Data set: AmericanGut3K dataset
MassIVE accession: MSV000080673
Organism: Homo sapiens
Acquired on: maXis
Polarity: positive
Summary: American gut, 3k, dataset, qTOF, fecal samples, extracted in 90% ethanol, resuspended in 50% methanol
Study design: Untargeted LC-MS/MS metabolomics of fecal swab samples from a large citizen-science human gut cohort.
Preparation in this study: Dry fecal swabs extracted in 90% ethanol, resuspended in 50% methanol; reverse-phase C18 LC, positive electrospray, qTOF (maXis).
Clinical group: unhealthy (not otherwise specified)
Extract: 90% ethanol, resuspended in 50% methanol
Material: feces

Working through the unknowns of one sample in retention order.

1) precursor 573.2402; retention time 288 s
[80.0541,261];
[87.0431,193] C4H7O2+;
[89.0586,914];
[102.0666,393];
[111.0713,81];
[117.0904,85] C6H13O2+;
[124.0792,537];
[133.0853,999];
[144.0755,112];
[146.0934,325];
[155.0982,193] C8H12FN2+;
[166.0893,97];
[168.1063,161] C9H13FN2+•;
[177.1112,659];
[178.1147,74];
[188.1017,79];
[190.1200,110];
[199.1259,147];
[212.1321,47];
[221.1371,271];
[232.1309,63];
[243.1494,99];
[254.1429,59];
[265.1657,97];
[294.1272,51];
[308.1437,163];
[438.2082,142];
[573.2369,148] C33H34FN2O6+ (precursor)
ID: Best ion formula, uncertain: C33H34FN2O6+. A better scan would help confirm this.

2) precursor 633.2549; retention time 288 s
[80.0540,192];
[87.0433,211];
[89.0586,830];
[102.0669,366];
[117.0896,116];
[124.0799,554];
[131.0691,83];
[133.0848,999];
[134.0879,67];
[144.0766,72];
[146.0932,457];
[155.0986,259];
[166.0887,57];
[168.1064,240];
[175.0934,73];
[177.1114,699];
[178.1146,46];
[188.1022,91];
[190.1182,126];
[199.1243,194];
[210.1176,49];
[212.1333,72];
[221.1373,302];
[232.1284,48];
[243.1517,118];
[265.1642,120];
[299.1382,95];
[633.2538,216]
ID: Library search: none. No formula scored well. Small ions: 89.0586 C4H9O2+, 87.0433 C4H7O2+.

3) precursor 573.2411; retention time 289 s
[80.0541,439];
[87.0428,246] C4H7O2+;
[89.0586,924];
[90.0616,100];
[102.0669,590];
[117.0901,85] C6H13O2+;
[124.0802,679];
[131.0683,135];
[133.0848,999];
[134.0869,91];
[146.0919,374];
[155.0976,330] C8H12FN2+;
[166.0876,109] C6H13FNO3+;
[168.1056,172] C9H13FN2+•;
[177.1105,714];
[178.1146,83];
[188.1034,91];
[190.1183,78];
[199.1234,126];
[221.1376,272];
[243.1503,96] C12H20FN2O2+;
[250.1063,76] C13H16NO4+;
[265.1617,99];
[278.1336,98] C19H17FN+;
[290.1317,195] C20H17FN+;
[292.1486,79] C20H19FN+;
[438.2104,206];
[573.2405,419] C33H34FN2O6+ (precursor)
ID: Best ion formula, uncertain: C33H34FN2O6+. A better scan would help confirm this.

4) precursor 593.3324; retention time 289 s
[80.0539,225];
[87.0425,167];
[89.0584,692];
[102.0664,486] C3H8N3O+;
[115.0750,73] C6H11O2+;
[117.0903,76] C6H13O2+;
[124.0798,484];
[131.0694,102] C6H11O3+;
[133.0848,999];
[144.0766,84] C5H10N3O2+;
[146.0936,459];
[155.0982,262];
[166.0901,123];
[168.1059,185];
[177.1111,667];
[178.1128,64];
[180.1013,214] C10H14NO2+;
[188.1043,67];
[190.1175,137] C7H16N3O3+;
[199.1263,175];
[221.1355,235];
[243.1506,95];
[265.1628,78];
[303.1694,205] C17H23N2O3+;
[304.1738,75];
[308.1433,85] C23H18N+;
[438.2047,70];
[573.2433,122]
ID: Ion C33H45N4O6+, likely [M+H]+ of C33H44N4O6; structure open. Likely class: Tetrapyrroles and derivatives. A better scan would help confirm this.
Candidates for C33H44N4O6 [M+H]+, with the chance of each: 37% Urobilinogen, CCC1=C(C)C(Cc2[nH]c(Cc3[nH]c(CC4NC(=O)C(C)=C4CC)c(C)c3CCC(=O)O)c(CCC(=O)O)c2C)NC1=O | 5% CCC1=C(C)C(Cc2[nH]c(Cc3[nH]c(CC4NC(=O)C(CC)=C4C)c(C)c3CCC(=O)O)c(CCC(=O)O)c2C)NC1=O | 3% CCC1=C(C)C(Cc2[nH]c(Cc3[nH]c(C=C4NC(=O)C(C)C4CC)c(C)c3CCC(=O)O)c(CCC(=O)O)c2C)NC1=O | 3% CC=C1C(=O)NC(Cc2[nH]c(Cc3[nH]c(C=C4NC(=O)C(C)C4CC)c(C)c3CCC(=O)O)c(CCC(=O)O)c2C)C1C | 52% other

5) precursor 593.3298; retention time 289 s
[80.0533,179];
[87.0434,233] C4H7O2+;
[89.0588,943];
[102.0670,471];
[117.0896,75];
[124.0796,530];
[131.0696,82] C6H11O3+;
[133.0848,999];
[134.0878,51];
[146.0924,442] C5H12N3O2+;
[155.0993,133];
[166.0891,133];
[168.1055,175];
[175.0932,61];
[177.1113,585];
[180.1003,220] C8H12N4O+•;
[188.1012,111];
[190.1207,57];
[199.1243,185];
[210.1170,82];
[221.1377,193];
[254.1403,71];
[265.1621,105];
[303.1705,258] C17H23N2O3+;
[308.1420,54] C23H18N+;
[343.1651,81] C19H23N2O4+;
[344.1696,52];
[593.3317,86] C33H45N4O6+ (precursor)
ID: Ion C33H45N4O6+, likely [M+H]+ of C33H44N4O6; structure open. A better scan would help confirm this.
Candidates for C33H44N4O6 [M+H]+, with the chance of each: 33% Urobilinogen, CCC1=C(C)C(Cc2[nH]c(Cc3[nH]c(CC4NC(=O)C(C)=C4CC)c(C)c3CCC(=O)O)c(CCC(=O)O)c2C)NC1=O | 4% CCC1=C(C)C(Cc2[nH]c(Cc3[nH]c(CC4NC(=O)C(CC)=C4C)c(C)c3CCC(=O)O)c(CCC(=O)O)c2C)NC1=O | 3% CCC1=C(C)C(Cc2[nH]c(Cc3[nH]c(C=C4NC(=O)C(C)C4CC)c(C)c3CCC(=O)O)c(CCC(=O)O)c2C)NC1=O | 60% other

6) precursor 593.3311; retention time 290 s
[80.0539,189];
[87.0432,153] C4H7O2+;
[89.0586,672];
[102.0666,275] C3H8N3O+;
[117.0901,100] C6H13O2+;
[124.0793,483];
[131.0697,61] C6H11O3+;
[133.0845,999];
[134.0897,54];
[144.0755,53] C5H10N3O2+;
[146.0931,348];
[155.0992,235];
[168.1050,145];
[175.0966,45];
[177.1108,460];
[180.1009,139] C10H14NO2+;
[188.1028,95] C7H14N3O3+;
[190.1160,90];
[199.1250,245];
[210.1149,51];
[221.1386,211];
[232.1285,48] C9H18N3O4+;
[243.1513,58];
[265.1624,129];
[303.1709,101] C17H23N2O3+;
[309.1907,43] C15H25N4O3+;
[573.2381,62]
ID: Ion C33H45N4O6+, likely [M+H]+ of C33H44N4O6; structure open. Likely class: Tetrapyrroles and derivatives. A better scan would help confirm this.
Candidates for C33H44N4O6 [M+H]+, with the chance of each: 38% Urobilinogen, CCC1=C(C)C(Cc2[nH]c(Cc3[nH]c(CC4NC(=O)C(C)=C4CC)c(C)c3CCC(=O)O)c(CCC(=O)O)c2C)NC1=O | 4% CCC1=C(C)C(Cc2[nH]c(Cc3[nH]c(CC4NC(=O)C(CC)=C4C)c(C)c3CCC(=O)O)c(CCC(=O)O)c2C)NC1=O | 3% CCC1=C(C)C(Cc2[nH]c(Cc3[nH]c(C=C4NC(=O)C(C)C4CC)c(C)c3CCC(=O)O)c(CCC(=O)O)c2C)NC1=O | 55% other

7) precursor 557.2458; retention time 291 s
[80.0538,344];
[87.0420,156];
[89.0585,999];
[90.0622,108];
[102.0672,362];
[111.0736,111];
[117.0896,153];
[124.0796,601];
[131.0683,91];
[133.0844,967];
[144.0743,106];
[146.0926,249];
[155.0986,325];
[168.1074,158];
[175.0938,77];
[177.1113,692];
[188.1020,169];
[190.1227,93];
[199.1242,169] C10H16FN2O+;
[221.1376,202];
[243.1515,184];
[250.1011,293] C17H13FN+;
[276.1124,125];
[292.1532,177];
[422.2078,169];
[423.2180,107];
[448.1889,125];
[557.2429,359] C33H34FN2O5+ (precursor)
ID: Ion C33H34FN2O5+, likely [M+H]+ of C33H33FN2O5; structure open. Likely class: Pyrroles. A better scan would help confirm this.
Candidates for C33H33FN2O5 [M+H]+, with the chance of each: 28% O-Hydroxyatorvastatin lactone, CC(C)c1c(C(=O)Nc2ccccc2O)c(-c2ccccc2)c(-c2ccc(F)cc2)n1CCC1CC(O)CC(=O)O1 | 11% P-Hydroxyatorvastatin lactone, CC(C)c1c(C(=O)Nc2ccc(O)cc2)c(-c2ccccc2)c(-c2ccc(F)cc2)n1CCC1CC(O)CC(=O)O1 | 61% other

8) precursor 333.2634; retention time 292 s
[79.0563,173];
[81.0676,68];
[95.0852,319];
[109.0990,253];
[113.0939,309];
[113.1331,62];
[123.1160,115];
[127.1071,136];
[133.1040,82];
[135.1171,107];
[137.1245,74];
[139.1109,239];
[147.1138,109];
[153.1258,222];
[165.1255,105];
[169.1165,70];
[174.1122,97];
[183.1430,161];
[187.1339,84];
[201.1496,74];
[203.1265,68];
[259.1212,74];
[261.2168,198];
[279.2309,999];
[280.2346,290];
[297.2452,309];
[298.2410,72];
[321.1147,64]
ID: Ion formula C18H37O5+; adduct and structure open. A better scan would help confirm this.

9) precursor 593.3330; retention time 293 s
[80.0544,181];
[89.0588,999];
[102.0669,259];
[117.0907,95] C6H13O2+;
[124.0789,377];
[131.0691,77] C6H11O3+;
[133.0848,999];
[144.0781,110];
[146.0929,331] C5H12N3O2+;
[155.0986,216];
[166.0882,102];
[168.1045,146];
[175.0968,87];
[177.1114,723];
[180.1006,501] C10H14NO2+;
[190.1215,91] C12H16NO+;
[199.1261,145];
[221.1391,184];
[232.1301,100];
[265.1606,74];
[283.1697,95] C19H23O2+;
[303.1707,547] C17H23N2O3+;
[343.1638,97] C19H23N2O4+;
[413.2197,74];
[468.2467,103] C26H34N3O5+;
[511.1800,92];
[591.3718,97];
[593.3321,125] C33H45N4O6+ (precursor)
ID: Ion C33H45N4O6+, likely [M+H]+ of C33H44N4O6; structure open. Likely class: Tetrapyrroles and derivatives. A better scan would help confirm this.
Candidates for C33H44N4O6 [M+H]+, with the chance of each: 38% Urobilinogen, CCC1=C(C)C(Cc2[nH]c(Cc3[nH]c(CC4NC(=O)C(C)=C4CC)c(C)c3CCC(=O)O)c(CCC(=O)O)c2C)NC1=O | 3% CCC1=C(C)C(Cc2[nH]c(Cc3[nH]c(CC4NC(=O)C(CC)=C4C)c(C)c3CCC(=O)O)c(CCC(=O)O)c2C)NC1=O | 3% CCC1=C(C)C(Cc2[nH]c(Cc3[nH]c(C=C4NC(=O)C(C)C4CC)c(C)c3CCC(=O)O)c(CCC(=O)O)c2C)NC1=O | 56% other

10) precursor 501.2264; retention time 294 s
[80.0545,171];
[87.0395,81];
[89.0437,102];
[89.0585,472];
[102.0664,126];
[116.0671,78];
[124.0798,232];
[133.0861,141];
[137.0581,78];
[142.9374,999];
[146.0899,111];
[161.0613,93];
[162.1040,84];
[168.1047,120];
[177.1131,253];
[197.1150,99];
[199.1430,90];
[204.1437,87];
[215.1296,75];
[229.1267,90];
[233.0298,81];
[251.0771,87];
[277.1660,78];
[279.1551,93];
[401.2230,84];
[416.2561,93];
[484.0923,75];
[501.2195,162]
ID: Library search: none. No formula scored well. Small ions: 133.0861 C6H13O3+, 89.0585 C4H9O2+.

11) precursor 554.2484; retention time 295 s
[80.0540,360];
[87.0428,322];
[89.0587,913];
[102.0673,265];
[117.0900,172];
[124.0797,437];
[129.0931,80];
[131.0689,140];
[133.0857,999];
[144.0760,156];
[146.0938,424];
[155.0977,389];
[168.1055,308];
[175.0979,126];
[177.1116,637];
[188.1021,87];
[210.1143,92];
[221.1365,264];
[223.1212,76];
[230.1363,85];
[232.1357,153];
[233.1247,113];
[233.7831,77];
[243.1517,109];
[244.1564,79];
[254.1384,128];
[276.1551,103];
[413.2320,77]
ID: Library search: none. No formula scored well. Small ions: 144.0760 C5H10N3O2+, 89.0587 C4H9O2+.

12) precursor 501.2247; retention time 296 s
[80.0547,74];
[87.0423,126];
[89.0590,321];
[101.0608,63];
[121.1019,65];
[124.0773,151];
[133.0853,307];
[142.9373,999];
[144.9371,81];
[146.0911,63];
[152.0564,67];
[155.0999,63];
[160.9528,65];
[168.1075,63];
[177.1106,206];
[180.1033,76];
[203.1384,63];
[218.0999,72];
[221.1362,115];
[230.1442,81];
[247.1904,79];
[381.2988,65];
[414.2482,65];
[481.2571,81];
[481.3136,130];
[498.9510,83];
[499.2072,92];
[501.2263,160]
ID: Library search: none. No formula scored well. Small ions: 146.0911 C5H12N3O2+, 121.1019 C9H13+, 89.0590 C4H9O2+.

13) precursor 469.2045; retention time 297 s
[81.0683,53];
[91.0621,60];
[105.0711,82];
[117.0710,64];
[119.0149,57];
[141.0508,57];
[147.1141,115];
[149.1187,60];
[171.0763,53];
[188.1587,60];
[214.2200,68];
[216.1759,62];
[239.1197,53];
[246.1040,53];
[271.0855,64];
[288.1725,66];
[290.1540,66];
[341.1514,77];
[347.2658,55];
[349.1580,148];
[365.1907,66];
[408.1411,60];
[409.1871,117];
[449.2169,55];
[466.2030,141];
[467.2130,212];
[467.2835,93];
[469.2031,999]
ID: Best ion formula, uncertain: C21H34NaO10+. A better scan would help confirm this.

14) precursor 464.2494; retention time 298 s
[95.0873,96];
[105.0707,219] C8H9+;
[127.1515,129];
[133.0778,90];
[136.0418,96];
[146.0955,123];
[147.0415,105];
[147.1162,999] C11H15+;
[148.1121,126];
[158.0955,120] C11H12N+;
[161.0999,141];
[174.9715,186] CH3O10+;
[189.1262,93] C13H17O+;
[207.1353,114];
[215.1166,129];
[225.1431,90];
[241.1620,96];
[267.1572,141] C15H23O4+;
[280.0463,132];
[281.1656,120];
[307.2179,108];
[387.1985,570] C19H31O8+ (C2H7NO2 lost);
[388.1703,111] C18H28O9+•;
[388.1989,228];
[408.2115,93];
[421.7153,105];
[447.2572,114];
[462.7312,99]
ID: Best ion formula, uncertain: C21H38NO10+. A better scan would help confirm this.

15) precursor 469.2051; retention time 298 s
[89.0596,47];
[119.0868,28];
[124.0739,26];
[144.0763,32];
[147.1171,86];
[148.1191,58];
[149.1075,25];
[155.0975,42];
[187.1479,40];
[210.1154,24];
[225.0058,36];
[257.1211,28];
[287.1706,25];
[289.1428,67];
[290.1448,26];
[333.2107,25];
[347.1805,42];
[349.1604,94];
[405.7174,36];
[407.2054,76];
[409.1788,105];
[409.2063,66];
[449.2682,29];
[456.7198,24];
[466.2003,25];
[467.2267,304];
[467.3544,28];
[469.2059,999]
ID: Best ion formula, uncertain: C21H34NaO10+. A better scan would help confirm this.

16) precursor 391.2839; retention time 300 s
[147.1178,107];
[157.1007,41] C12H13+;
[159.1174,61] C12H15+;
[213.1632,67] C16H21+;
[215.1766,90];
[227.1767,54];
[229.1563,44];
[309.2576,152] C23H33+ (CH6O4 lost);
[327.2681,277] C23H35O+ (CH2O2 + H2O lost);
[328.2750,76];
[337.2503,197] C24H33O+ (3 H2O lost);
[355.2621,785] C24H35O2+ (2 H2O lost);
[356.2666,165];
[373.2724,999] C24H37O3+ (H2O lost);
[374.2770,204];
[375.2855,44];
[389.2658,43];
[391.2849,353] C24H39O4+ (precursor)
ID: [M+H]+ of C24H38O4; best candidate, uncertain: 12-Ketolithocholic acid, CC(CCC(=O)O)C1CCC2C3CCC4CC(O)CCC4(C)C3CC(=O)C12C. Likely class: Steroids and steroid derivatives.
Candidates for C24H38O4 [M+H]+, with the chance of each: 59% 12-Ketolithocholic acid, CC(CCC(=O)O)C1CCC2C3CCC4CC(O)CCC4(C)C3CC(=O)C12C | 7% CC(CCC(=O)O)C1CCC2C3CCC4CCCCC4(C)C3C(=O)C(O)C12C | 4% 3beta-Hydroxy-11-oxo-5beta-cholan-24-oic Acid, CC(CCC(=O)O)C1CCC2C3CCC4CC(O)CCC4(C)C3C(=O)CC12C | 4% 3a,7k-chenodeoxy-cholic-acid, CC(CCC(=O)O)C1CCC2C3C(=O)CC4CC(O)CCC4(C)C3CCC12C | 4% 7beta-Hydroxy-12-oxo-5beta-cholan-24-oic Acid, CC(CCC(=O)O)C1CCC2C3C(O)CC4CCCCC4(C)C3CC(=O)C12C | 22% other

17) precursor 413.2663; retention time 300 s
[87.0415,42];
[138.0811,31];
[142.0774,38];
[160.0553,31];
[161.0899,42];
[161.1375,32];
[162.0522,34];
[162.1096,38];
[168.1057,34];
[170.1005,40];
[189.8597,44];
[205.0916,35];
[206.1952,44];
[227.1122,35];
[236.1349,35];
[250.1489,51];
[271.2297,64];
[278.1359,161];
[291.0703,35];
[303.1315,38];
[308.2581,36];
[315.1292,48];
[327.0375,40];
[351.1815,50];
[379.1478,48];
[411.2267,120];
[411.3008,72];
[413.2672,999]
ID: Best ion formula, uncertain: C24H38NaO4+. A better scan would help confirm this.

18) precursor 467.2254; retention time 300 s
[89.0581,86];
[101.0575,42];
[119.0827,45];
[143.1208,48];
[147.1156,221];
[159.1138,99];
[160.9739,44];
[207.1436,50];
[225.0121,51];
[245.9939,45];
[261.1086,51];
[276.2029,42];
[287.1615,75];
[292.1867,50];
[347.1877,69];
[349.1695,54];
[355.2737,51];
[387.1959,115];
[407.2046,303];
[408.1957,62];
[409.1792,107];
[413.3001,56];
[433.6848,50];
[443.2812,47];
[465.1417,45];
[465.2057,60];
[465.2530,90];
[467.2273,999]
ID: Best ion formula, uncertain: C22H36NaO9+. A better scan would help confirm this.

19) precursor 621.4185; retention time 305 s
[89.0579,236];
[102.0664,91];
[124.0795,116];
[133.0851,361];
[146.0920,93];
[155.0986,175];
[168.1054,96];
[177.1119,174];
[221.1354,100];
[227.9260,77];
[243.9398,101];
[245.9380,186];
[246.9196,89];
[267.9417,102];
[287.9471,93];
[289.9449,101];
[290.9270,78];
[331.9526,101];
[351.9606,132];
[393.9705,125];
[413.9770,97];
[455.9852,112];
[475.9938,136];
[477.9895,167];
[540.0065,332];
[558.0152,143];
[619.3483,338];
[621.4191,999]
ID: Best ion formula, uncertain: C30H62NaO11+. Much of the strong signal is not assigned to this ion.
